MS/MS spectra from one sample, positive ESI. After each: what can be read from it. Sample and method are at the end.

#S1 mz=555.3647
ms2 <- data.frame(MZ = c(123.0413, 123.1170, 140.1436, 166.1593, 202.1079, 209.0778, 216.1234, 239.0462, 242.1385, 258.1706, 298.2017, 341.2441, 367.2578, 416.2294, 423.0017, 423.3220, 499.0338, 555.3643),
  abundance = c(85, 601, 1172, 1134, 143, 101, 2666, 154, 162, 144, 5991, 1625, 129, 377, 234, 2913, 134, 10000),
  assignment = c(NA, "C9H15+", "C9H18N+", "C11H20N+", NA, NA, "C10H18NO4+", NA, NA, NA, "C16H28NO4+", "C18H33N2O4+", NA, "C20H34NO8+ loss of C9H17N", NA, "C24H43N2O4+ loss of C5H8O4", NA, "C29H51N2O8+ precursor"))
Call: C29H51N2O8+; most likely C29H50N2O8 as [M+H]+. No structure assigned. A better scan would help confirm this. RT = 3.5 min

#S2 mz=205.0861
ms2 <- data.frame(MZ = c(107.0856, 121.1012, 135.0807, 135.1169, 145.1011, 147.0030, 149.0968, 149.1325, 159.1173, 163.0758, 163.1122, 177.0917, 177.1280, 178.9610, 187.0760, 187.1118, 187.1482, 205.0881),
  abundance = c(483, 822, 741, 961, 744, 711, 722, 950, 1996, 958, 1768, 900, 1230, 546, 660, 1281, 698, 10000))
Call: Ion formula probably C12H13O3+. A better scan would help confirm this. RT = 3.5 min

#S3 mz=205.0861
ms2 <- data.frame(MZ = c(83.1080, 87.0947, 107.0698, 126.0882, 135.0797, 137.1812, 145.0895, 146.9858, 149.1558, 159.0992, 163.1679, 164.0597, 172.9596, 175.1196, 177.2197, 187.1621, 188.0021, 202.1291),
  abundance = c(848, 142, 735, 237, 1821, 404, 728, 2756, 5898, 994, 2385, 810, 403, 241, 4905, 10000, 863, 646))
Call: Ion formula probably C12H13O3+. A better scan would help confirm this. Much of the strong signal is not assigned to this ion. RT = 3.5 min

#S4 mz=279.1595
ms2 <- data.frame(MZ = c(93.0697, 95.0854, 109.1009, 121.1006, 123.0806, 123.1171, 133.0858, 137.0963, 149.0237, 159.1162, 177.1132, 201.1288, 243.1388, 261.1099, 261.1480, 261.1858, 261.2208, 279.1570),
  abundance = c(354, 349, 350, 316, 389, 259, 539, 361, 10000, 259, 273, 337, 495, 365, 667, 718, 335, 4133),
  assignment = c(NA, NA, NA, NA, NA, NA, NA, NA, "C8H5O3+ loss of C8H18O", NA, NA, NA, "C16H19O2+ loss of 2 H2O", NA, "C16H21O3+ loss of H2O", NA, NA, "C16H23O4+ precursor"))
Call: C16H23O4+; most likely C16H22O4 as [M+H]+. No structure assigned. RT = 3.6 min.
Ranked candidates for C16H22O4 [M+H]+: Dibutyl phthalate, CCCCOC(=O)c1ccccc1C(=O)OCCCC: 17%; Octyl hydrogen phthalate, CCCCCCCCOC(=O)c1ccccc1C(=O)O: 3%; CC(=O)OCc1c(C)c(C)c(COC(C)=O)c(C)c1C: 3%; Diisobutyl phthalate, CC(C)COC(=O)c1ccccc1C(=O)OCC(C)C: 3%; something else: 74%

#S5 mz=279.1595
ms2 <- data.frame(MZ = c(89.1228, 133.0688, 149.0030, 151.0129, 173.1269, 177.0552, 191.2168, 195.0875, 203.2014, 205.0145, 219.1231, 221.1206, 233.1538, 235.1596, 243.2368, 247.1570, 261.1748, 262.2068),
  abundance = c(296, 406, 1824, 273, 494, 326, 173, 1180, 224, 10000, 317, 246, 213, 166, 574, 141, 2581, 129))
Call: The ion is C16H23O4+. A better scan would help confirm this. Much of the strong signal is not assigned to this ion. RT = 3.7 min

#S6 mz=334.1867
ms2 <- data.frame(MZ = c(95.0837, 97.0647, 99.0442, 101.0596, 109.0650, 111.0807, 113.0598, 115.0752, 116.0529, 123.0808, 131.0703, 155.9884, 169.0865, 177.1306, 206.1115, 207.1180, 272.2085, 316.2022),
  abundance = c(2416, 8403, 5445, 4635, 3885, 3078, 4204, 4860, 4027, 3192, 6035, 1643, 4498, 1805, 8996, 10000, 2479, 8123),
  assignment = c(NA, "C6H9O+", "C5H7O2+", "C5H9O2+", "C7H9O+", "C7H11O+", "C6H9O2+", "C6H11O2+", NA, "C8H11O+", "C6H11O3+", NA, "C9H13O3+ loss of C6H15NO4", NA, NA, NA, NA, NA))
Call: C15H28NO7+; most likely C15H24O7 as [M+NH4]+. No structure assigned. A better scan would help confirm this. RT = 3.7 min

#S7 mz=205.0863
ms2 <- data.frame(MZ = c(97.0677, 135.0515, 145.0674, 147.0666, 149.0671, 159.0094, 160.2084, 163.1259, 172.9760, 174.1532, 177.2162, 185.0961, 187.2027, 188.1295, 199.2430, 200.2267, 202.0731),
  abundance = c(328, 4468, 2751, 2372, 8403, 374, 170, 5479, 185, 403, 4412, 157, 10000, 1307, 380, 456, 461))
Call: Ion formula probably C12H13O3+. A better scan would help confirm this. Much of the strong signal is not assigned to this ion. RT = 3.7 min

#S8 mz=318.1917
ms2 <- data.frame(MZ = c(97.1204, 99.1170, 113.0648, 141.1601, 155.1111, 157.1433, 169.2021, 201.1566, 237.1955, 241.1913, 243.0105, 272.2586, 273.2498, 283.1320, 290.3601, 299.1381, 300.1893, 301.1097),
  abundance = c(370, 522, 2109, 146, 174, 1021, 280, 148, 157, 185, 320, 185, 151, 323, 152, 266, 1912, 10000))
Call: The ion is C15H28NO6+. A better scan would help confirm this. Much of the strong signal is not assigned to this ion. RT = 3.7 min

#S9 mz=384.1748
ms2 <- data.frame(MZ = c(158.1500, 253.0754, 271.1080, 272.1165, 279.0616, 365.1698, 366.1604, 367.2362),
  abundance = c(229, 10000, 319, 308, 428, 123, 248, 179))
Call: The ion is C21H26N3O2S+. A better scan would help confirm this. Much of the strong signal is not assigned to this ion. RT = 3.8 min

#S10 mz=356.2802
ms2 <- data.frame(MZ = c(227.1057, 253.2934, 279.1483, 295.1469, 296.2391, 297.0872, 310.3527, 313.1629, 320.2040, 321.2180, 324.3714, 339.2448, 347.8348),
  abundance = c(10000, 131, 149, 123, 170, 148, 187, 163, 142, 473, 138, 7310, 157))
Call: Ion formula probably C20H38NO4+. A better scan would help confirm this. Much of the strong signal is not assigned to this ion. RT = 3.8 min

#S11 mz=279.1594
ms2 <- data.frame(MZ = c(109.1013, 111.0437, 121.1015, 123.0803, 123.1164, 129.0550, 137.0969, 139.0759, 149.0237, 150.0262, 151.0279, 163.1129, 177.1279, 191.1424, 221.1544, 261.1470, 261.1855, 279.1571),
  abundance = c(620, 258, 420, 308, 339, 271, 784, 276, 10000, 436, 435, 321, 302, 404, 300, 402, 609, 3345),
  assignment = c("C8H13+ loss of C8H10O4", NA, "C9H13+ loss of C7H10O4", NA, NA, NA, "C9H13O+ loss of C7H10O3", NA, "C8H5O3+ loss of C8H18O", NA, NA, NA, NA, NA, NA, NA, NA, "C16H23O4+ precursor"))
Call: C16H23O4+; most likely C16H22O4 as [M+H]+. No structure assigned. Class: Benzene and substituted derivatives. RT = 3.8 min.
Ranked candidates for C16H22O4 [M+H]+: Dibutyl phthalate, CCCCOC(=O)c1ccccc1C(=O)OCCCC: 30%; Diisobutyl phthalate, CC(C)COC(=O)c1ccccc1C(=O)OCC(C)C: 7%; MEHP, CCCCC(CC)COC(=O)c1ccccc1C(=O)O: 5%; something else: 58%

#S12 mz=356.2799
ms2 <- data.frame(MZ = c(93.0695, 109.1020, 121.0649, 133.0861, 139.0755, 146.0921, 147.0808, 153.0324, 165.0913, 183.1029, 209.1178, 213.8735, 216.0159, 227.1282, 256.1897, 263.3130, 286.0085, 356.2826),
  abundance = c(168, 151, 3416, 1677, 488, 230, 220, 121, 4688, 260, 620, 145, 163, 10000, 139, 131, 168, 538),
  assignment = c(NA, NA, "C8H9O+", NA, "C8H11O2+", NA, NA, NA, "C10H13O2+ loss of C10H25NO2", NA, NA, NA, NA, "C12H19O4+ loss of C8H19N", NA, NA, NA, "C20H38NO4+ precursor"))
Call: [M+NH4]+ of C20H34O4; a weak lead is CC(C)(C)CC(C)(C)c1ccc(OCCOCCOCCO)cc1 or something close to it. Class: Benzene and substituted derivatives. RT = 4.0 min.
Ranked candidates for C20H34O4 [M+NH4]+: CC(C)(C)CC(C)(C)c1ccc(OCCOCCOCCO)cc1: 38%; CCCCCC(C)(C)c1ccc(OCCOCCOCCO)cc1: 6%; something else: 56%

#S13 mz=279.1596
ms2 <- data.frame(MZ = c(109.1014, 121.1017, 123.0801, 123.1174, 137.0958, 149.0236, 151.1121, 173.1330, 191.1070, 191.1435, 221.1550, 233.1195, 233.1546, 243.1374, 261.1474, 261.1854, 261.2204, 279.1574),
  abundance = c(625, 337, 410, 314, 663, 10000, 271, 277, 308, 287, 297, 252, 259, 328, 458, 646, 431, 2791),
  assignment = c("C8H13+ loss of C8H10O4", NA, "C8H11O+ loss of C8H12O3", NA, "C9H13O+ loss of C7H10O3", "C8H5O3+ loss of C8H18O", NA, NA, NA, NA, NA, NA, NA, NA, NA, NA, NA, "C16H23O4+ precursor"))
Call: C16H23O4+; most likely C16H22O4 as [M+H]+. No structure assigned. RT = 4.0 min.
Ranked candidates for C16H22O4 [M+H]+: Dibutyl phthalate, CCCCOC(=O)c1ccccc1C(=O)OCCCC: 30%; Diisobutyl phthalate, CC(C)COC(=O)c1ccccc1C(=O)OCC(C)C: 7%; MEHP, CCCCC(CC)COC(=O)c1ccccc1C(=O)O: 5%; something else: 58%

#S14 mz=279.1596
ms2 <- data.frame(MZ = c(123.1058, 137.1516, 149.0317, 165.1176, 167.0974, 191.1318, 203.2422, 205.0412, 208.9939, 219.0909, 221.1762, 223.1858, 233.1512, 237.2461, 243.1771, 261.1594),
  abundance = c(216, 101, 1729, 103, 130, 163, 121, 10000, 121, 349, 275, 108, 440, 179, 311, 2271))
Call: The ion is C16H23O4+. A better scan would help confirm this. Much of the strong signal is not assigned to this ion. RT = 4.0 min

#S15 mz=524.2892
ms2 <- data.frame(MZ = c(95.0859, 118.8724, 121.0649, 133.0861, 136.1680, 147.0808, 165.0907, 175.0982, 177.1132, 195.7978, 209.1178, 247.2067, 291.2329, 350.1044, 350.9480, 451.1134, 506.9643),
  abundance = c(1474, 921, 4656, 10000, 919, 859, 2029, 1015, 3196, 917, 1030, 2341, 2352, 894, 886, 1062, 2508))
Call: Low-mass fragments fit 133.0861 C6H13O3+, 121.0649 C8H9O+, 95.0859 C7H11+. No confident formula. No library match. RT = 4.0 min

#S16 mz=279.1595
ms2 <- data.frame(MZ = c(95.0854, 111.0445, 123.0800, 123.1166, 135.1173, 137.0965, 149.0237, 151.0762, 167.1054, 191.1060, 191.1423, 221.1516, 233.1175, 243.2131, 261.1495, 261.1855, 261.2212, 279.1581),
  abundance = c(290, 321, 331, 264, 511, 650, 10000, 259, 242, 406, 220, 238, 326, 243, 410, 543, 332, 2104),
  assignment = c(NA, NA, NA, NA, "C10H15+ loss of C6H8O4", "C9H13O+ loss of C7H10O3", "C8H5O3+ loss of C8H18O", NA, NA, "C12H15O2+ loss of C4H8O2", NA, NA, NA, NA, "C16H21O3+ loss of H2O", NA, NA, "C16H23O4+ precursor"))
Call: C16H23O4+; most likely C16H22O4 as [M+H]+. No structure assigned. Class: Benzene and substituted derivatives. RT = 4.1 min.
Ranked candidates for C16H22O4 [M+H]+: Dibutyl phthalate, CCCCOC(=O)c1ccccc1C(=O)OCCCC: 30%; Diisobutyl phthalate, CC(C)COC(=O)c1ccccc1C(=O)OCC(C)C: 7%; MEHP, CCCCC(CC)COC(=O)c1ccccc1C(=O)O: 5%; something else: 58%

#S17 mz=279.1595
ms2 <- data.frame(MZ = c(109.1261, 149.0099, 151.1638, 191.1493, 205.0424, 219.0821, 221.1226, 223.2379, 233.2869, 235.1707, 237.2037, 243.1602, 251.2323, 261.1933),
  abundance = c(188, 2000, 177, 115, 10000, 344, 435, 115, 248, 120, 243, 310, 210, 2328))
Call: The ion is C16H23O4+. A better scan would help confirm this. Much of the strong signal is not assigned to this ion. RT = 4.2 min

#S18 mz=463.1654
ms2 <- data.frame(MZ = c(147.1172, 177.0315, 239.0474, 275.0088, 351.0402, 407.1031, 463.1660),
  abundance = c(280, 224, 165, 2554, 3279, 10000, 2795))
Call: Precursor loses C4H8 to 407.1031. Candidate ion formulas, none certain: C20H33O8P2+, score 0.15. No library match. RT = 4.2 min

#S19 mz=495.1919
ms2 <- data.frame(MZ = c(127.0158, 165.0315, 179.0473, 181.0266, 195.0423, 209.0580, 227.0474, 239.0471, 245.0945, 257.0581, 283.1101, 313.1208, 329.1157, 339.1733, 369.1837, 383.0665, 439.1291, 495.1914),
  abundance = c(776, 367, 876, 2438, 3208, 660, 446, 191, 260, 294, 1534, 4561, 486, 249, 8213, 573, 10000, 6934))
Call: Precursor loses C4H8 to 439.1291. Candidate ion formulas, none certain: C21H37O9P2+, score 0.39. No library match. RT = 4.2 min

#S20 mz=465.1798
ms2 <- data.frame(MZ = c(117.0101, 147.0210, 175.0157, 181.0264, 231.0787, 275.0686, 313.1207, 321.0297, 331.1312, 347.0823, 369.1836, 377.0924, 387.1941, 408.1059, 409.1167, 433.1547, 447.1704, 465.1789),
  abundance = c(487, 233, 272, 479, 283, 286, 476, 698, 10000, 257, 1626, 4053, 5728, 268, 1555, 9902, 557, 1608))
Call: Precursor loses CH4O to 433.1547, C4H8 to 409.1167. Candidate ion formulas, none certain: C20H35O8P2+, score 0.57. Top candidate: [M+H]+ of C20H34O8P2. If C20H35O8P2+: fragment formulas: 447.1704 C20H33O7P2+, 433.1547 C19H31O7P2+, 377.0924 C15H23O7P2+, 369.1836 C19H30O5P+, 321.0297 C11H15O7P2+, 313.1207 C15H22O5P+, 181.0264 C5H10O5P+. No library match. RT = 4.3 min

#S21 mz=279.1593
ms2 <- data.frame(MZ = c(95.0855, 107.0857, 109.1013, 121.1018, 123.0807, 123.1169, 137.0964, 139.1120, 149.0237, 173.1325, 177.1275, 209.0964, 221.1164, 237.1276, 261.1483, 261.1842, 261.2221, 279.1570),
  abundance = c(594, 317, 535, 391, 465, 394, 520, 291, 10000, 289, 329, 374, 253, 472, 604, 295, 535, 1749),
  assignment = c("C7H11+ loss of C9H12O4", NA, "C8H13+ loss of C8H10O4", NA, "C8H11O+ loss of C8H12O3", NA, "C9H13O+ loss of C7H10O3", NA, "C8H5O3+ loss of C8H18O", NA, NA, NA, NA, NA, "C16H21O3+ loss of H2O", NA, NA, "C16H23O4+ precursor"))
Call: C16H23O4+; most likely C16H22O4 as [M+H]+. No structure assigned. Class: Benzene and substituted derivatives. RT = 4.4 min.
Ranked candidates for C16H22O4 [M+H]+: Dibutyl phthalate, CCCCOC(=O)c1ccccc1C(=O)OCCCC: 30%; Diisobutyl phthalate, CC(C)COC(=O)c1ccccc1C(=O)OCC(C)C: 7%; MEHP, CCCCC(CC)COC(=O)c1ccccc1C(=O)O: 5%; something else: 58%

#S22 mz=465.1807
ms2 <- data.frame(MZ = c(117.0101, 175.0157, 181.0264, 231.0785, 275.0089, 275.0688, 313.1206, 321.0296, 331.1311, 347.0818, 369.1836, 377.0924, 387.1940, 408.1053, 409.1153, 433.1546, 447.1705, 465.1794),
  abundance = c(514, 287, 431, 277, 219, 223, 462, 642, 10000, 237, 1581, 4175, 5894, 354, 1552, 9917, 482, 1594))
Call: Precursor loses CH4O to 433.1546. Candidate ion formulas, none certain: C20H35O8P2+, score 0.67. Top candidate: [M+H]+ of C20H34O8P2. If C20H35O8P2+: peaks explained: 447.1705 C20H33O7P2+, 433.1546 C19H31O7P2+, 377.0924 C15H23O7P2+, 369.1836 C19H30O5P+, 321.0296 C11H15O7P2+, 313.1206 C15H22O5P+, 181.0264 C5H10O5P+. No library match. RT = 4.4 min

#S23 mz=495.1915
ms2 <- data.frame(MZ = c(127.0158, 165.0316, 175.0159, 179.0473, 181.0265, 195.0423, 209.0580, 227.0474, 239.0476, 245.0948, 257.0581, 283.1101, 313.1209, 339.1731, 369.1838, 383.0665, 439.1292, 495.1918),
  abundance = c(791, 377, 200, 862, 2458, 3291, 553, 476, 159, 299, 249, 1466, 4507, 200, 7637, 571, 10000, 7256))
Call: Precursor loses C4H8 to 439.1292. Candidate ion formulas, none certain: C21H37O9P2+, score 0.81. Top candidate: [M+H]+ of C21H36O9P2. If C21H37O9P2+: fragment formulas: 439.1292 C17H29O9P2+, 383.0665 C13H21O9P2+, 369.1838 C19H30O5P+, 313.1209 C15H22O5P+, 283.1101 C14H20O4P+, 227.0474 C10H12O4P+, 209.0580 C7H14O5P+, 195.0423 C6H12O5P+, 181.0265 C5H10O5P+, 179.0473 C6H12O4P+, 127.0158 C2H8O4P+. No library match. RT = 4.5 min

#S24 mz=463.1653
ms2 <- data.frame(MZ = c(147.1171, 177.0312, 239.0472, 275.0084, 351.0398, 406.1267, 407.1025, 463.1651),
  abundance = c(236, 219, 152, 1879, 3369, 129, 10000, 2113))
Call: Precursor loses C4H8 to 407.1025. Candidate ion formulas, none certain: C20H33O8P2+, score 0.14. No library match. RT = 4.5 min

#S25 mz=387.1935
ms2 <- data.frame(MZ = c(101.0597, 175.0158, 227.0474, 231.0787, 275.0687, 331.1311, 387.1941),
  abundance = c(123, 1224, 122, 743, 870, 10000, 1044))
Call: Precursor loses C4H8 to 331.1311. Candidate ion formulas, none certain: C19H32O6P+, score 0.59; C24H28NaO3+, score 0.08. If C19H32O6P+: main product ions: 331.1311 C15H24O6P+, 275.0687 C11H16O6P+, 231.0787 C10H16O4P+, 175.0158 C6H8O4P+. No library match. RT = 4.5 min

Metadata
Acquired on: LTQ Velos ETD
Method: lipidomics LC-MS/MS positive mode
Run type: pooled QC
Data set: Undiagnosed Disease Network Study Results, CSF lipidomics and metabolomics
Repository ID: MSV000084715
